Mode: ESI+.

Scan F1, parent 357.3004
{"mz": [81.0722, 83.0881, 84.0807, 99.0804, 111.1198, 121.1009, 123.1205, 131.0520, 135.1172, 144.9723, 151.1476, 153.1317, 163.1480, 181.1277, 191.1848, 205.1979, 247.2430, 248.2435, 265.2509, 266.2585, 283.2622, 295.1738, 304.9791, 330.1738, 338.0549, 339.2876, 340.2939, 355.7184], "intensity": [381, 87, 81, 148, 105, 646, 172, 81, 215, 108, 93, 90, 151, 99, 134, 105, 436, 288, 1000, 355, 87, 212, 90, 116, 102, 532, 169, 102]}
Composition C21H41O4+; not identified further. RT = 498 s

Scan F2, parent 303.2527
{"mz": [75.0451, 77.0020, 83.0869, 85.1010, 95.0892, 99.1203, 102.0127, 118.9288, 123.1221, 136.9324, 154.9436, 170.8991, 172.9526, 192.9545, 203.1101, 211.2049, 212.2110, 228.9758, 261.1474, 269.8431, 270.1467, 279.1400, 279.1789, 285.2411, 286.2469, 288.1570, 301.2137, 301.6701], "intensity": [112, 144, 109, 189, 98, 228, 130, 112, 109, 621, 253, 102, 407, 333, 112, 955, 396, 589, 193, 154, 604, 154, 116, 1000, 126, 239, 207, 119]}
Best ion formula, uncertain: C17H35O4+. Some main peaks are unassigned, so the spectrum may be mixed. RT = 506 s

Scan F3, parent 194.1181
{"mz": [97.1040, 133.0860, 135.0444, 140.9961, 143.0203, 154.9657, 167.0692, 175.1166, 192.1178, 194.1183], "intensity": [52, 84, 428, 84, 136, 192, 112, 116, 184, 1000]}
Best ion formula, uncertain: C11H16NO2+. RT = 492 s

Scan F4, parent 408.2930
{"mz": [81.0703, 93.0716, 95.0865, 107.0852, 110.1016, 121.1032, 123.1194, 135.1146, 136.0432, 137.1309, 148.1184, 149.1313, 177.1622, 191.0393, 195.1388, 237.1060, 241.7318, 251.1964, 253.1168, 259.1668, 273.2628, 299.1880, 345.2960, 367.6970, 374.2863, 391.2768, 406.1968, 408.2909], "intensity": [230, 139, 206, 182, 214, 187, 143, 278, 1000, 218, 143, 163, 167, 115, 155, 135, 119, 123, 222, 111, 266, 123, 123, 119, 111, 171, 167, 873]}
Low-mass fragments fit 95.0865 C7H11+, 81.0703 C6H9+. RT = 490 s

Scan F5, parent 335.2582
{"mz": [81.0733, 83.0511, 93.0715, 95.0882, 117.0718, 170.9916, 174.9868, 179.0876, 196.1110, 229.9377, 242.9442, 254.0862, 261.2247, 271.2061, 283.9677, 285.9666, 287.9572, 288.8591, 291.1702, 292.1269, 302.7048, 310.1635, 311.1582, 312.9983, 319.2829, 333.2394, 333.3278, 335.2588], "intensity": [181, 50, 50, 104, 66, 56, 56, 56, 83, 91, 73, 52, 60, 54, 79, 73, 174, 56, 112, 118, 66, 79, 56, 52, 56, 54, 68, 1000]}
Best ion formula, uncertain: C21H35O3+. This scan alone may not settle the call. RT = 511 s

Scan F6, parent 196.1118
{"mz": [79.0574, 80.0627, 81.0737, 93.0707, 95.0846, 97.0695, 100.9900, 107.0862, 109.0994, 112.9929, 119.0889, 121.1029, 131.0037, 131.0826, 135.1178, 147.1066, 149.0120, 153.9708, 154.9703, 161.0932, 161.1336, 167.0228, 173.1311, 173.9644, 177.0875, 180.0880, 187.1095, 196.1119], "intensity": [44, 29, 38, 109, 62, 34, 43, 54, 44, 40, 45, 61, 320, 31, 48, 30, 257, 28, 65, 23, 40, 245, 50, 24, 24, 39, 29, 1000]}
Low-mass fragments fit 135.1178 C10H15+, 107.0862 C8H11+, 93.0707 C7H9+. RT = 516 s

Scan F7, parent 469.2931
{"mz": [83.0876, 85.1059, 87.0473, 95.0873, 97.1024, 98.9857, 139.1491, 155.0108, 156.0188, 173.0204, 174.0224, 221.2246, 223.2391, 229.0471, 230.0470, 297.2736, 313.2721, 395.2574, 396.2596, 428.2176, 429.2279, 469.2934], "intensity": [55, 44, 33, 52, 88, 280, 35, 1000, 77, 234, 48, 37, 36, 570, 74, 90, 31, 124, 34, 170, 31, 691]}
Tentatively the lipid LPG O-16:1 (C22H45O8P, [M+H]+). This scan alone may not settle the call. Confidence 0.54. RT = 503 s

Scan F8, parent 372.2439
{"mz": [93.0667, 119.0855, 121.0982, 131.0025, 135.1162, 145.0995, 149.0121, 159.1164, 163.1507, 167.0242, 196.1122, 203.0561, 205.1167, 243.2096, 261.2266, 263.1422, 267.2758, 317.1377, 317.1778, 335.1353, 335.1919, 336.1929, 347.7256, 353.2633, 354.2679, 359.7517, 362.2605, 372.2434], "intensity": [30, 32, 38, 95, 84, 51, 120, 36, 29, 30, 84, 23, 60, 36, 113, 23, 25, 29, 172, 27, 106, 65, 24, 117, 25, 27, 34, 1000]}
Low-mass fragments fit 121.0982 C4H13N2O2+, 119.0855 C9H11+. RT = 517 s

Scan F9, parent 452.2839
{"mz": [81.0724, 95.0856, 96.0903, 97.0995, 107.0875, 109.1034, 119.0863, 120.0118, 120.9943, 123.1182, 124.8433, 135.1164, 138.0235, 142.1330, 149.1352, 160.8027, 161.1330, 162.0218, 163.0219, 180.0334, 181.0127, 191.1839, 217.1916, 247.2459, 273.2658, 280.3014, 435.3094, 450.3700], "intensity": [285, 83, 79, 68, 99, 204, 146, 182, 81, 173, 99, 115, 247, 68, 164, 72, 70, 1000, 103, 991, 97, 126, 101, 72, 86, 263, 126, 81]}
Best ion formula, uncertain: C25H42NO4S+. This scan alone may not settle the call. Confidence 0.79. RT = 491 s.
Possible structures for C25H41NO4S [M+H]+ (probability): CC(=O)NC(CS(=O)CC=C(C)CCC=C(C)CCC=C(C)CCC=C(C)C)C(=O)O: 23%; other: 77%

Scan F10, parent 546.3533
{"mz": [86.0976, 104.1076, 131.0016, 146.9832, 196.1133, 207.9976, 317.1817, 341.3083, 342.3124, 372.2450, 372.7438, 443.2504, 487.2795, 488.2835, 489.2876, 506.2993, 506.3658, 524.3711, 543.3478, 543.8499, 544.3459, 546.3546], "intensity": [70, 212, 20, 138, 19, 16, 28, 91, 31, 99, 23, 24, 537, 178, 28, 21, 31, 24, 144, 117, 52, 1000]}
Tentatively the lipid LPC 18:0 (C26H54NO7P, [M+Na]+). Confidence 0.52. RT = 509 s

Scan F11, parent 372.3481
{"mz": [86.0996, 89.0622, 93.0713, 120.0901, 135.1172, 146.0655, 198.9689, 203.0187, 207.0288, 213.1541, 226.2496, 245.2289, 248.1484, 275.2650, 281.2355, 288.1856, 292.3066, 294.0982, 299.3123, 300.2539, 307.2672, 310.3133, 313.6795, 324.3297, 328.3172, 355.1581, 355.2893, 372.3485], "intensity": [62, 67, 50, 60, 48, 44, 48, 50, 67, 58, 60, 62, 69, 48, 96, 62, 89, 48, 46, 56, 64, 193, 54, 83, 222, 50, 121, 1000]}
Best ion formula, uncertain: C22H46NO3+. RT = 494 s

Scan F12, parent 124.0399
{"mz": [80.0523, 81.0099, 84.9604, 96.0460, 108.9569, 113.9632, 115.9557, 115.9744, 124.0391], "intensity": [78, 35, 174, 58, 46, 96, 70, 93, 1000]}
Composition C6H6NO2+; not identified further. This scan alone may not settle the call. RT = 499 s

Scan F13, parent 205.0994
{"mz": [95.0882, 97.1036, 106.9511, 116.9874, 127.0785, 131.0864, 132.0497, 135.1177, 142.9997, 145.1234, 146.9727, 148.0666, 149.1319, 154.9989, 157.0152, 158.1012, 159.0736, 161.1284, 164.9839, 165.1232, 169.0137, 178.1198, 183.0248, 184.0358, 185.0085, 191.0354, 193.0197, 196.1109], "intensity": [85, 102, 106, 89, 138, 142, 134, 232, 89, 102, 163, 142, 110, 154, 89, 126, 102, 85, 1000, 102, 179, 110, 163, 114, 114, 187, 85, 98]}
Best ion formula, uncertain: C9H18O3P+. Possibly formed in the source. Some main peaks are unassigned, so the spectrum may be mixed. RT = 516 s

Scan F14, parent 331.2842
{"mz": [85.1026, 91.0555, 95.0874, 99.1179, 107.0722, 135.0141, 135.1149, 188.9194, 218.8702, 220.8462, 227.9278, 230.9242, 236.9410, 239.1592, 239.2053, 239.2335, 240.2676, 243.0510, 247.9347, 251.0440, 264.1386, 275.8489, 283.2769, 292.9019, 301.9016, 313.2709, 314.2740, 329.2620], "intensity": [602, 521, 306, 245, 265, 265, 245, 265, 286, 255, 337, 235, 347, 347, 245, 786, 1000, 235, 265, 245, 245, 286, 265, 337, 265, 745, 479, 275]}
Composition C19H39O4+; not identified further. This scan alone may not settle the call. Some main peaks are unassigned, so the spectrum may be mixed. RT = 495 s

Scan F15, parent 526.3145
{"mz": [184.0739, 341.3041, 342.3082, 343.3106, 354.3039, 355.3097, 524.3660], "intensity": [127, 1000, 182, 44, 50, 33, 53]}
Composition C24H49NO9P+; not identified further. This scan alone may not settle the call. RT = 496 s

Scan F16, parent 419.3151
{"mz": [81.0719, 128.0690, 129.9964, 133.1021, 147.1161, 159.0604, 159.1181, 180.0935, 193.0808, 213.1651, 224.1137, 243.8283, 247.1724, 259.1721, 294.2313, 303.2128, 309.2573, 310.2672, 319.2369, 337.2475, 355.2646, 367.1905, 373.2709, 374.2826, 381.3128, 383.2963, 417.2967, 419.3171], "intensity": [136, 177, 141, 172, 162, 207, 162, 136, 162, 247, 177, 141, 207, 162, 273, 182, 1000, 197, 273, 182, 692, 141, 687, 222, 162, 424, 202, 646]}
Composition C26H43O4+; not identified further. This scan alone may not settle the call. RT = 493 s

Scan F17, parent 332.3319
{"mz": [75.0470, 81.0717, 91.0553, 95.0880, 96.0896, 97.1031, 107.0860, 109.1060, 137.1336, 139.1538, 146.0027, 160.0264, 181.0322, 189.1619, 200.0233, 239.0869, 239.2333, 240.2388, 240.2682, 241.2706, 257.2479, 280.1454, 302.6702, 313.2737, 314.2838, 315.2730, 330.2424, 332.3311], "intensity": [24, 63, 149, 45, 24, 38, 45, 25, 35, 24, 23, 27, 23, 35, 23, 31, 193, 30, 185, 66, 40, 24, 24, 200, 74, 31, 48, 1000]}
Best ion formula, uncertain: C23H42N+. RT = 493 s

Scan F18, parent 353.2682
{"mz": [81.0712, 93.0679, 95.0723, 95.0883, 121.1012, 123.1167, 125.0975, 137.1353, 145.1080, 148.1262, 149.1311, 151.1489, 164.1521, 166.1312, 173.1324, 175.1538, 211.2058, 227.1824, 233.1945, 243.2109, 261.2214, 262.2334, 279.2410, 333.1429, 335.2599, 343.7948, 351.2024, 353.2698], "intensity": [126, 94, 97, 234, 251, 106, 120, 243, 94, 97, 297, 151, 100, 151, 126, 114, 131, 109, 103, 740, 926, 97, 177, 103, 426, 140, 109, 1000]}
Tentatively the lipid MG 18:3 (C21H36O4, [M+H]+). Confidence 0.69. RT = 515 s

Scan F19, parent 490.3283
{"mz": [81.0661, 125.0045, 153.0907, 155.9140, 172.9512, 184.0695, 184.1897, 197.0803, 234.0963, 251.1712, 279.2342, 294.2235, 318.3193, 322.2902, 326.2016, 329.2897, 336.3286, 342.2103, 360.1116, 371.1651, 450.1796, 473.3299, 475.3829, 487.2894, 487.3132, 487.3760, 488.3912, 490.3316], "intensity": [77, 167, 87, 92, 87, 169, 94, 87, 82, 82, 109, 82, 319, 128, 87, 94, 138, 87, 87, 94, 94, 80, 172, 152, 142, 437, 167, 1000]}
Best ion formula, uncertain: C25H49NO6P+. This scan alone may not settle the call. RT = 498 s

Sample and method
Sample origin: Mus musculus
Mass spectrometer: maXis
Preparation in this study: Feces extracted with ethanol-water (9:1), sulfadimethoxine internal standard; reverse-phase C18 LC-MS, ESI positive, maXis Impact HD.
Sample metadata: genotype: wild type; time: 11 months; antibiotics: none; health: NASH, obesity, HCC; strain: C57Bl/6; treatment: high-fat diet; material: feces; extract: ethanol-water (9:1); method: reverse phase C18, ESI positive, maXis Impact HD
Project: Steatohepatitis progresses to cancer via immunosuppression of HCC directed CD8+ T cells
